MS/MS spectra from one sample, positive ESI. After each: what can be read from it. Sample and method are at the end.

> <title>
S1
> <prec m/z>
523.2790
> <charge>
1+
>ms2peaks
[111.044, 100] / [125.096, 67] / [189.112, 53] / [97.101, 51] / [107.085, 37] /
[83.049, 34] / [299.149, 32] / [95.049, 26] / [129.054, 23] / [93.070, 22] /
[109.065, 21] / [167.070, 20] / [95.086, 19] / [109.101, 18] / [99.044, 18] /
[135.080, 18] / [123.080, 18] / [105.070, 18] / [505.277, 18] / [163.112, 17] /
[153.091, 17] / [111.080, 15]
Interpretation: Fragments with one fitting formula: 111.044 C6H7O2+, 109.065 C7H9O+, 107.085 C8H11+, 97.101 C7H13+, 95.086 C7H11+, 95.049 C6H7O+, 93.070 C7H9+, 83.049 C5H7O+. RT = 230 s

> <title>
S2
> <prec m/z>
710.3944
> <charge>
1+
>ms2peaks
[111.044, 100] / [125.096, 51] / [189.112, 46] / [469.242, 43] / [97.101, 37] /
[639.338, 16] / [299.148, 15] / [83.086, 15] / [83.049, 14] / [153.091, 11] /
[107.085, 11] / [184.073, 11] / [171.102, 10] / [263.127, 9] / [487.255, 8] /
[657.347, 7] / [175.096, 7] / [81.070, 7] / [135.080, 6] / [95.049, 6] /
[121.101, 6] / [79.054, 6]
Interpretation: Fragments with one fitting formula: 171.102 C9H15O3+, 111.044 C6H7O2+, 107.085 C8H11+, 97.101 C7H13+, 95.049 C6H7O+, 83.086 C6H11+, 83.049 C5H7O+, 81.070 C6H9+. RT = 268 s

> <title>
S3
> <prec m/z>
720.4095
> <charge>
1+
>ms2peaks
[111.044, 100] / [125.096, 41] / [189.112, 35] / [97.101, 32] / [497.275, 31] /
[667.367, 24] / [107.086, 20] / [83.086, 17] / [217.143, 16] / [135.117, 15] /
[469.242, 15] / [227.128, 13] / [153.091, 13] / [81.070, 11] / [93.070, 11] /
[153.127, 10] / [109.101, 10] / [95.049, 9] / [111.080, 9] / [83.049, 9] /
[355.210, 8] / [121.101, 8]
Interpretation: Ranked ion formulas (unconfirmed): C35H63NO12P+ (100% of fragment height); C42H58NO9+ (94% of fragment height). Fragments with one fitting formula: 135.117 C10H15+, 111.044 C6H7O2+, 109.101 C8H13+, 107.086 C8H11+, 97.101 C7H13+, 93.070 C7H9+, 83.086 C6H11+, 81.070 C6H9+. RT = 318 s

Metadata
Organism listed for the study: Homo sapiens
Instrument: Q Exactive
Extract: ethanol
Setting: house
Material: surface swab
Study: Homechem LCMS data
Keywords: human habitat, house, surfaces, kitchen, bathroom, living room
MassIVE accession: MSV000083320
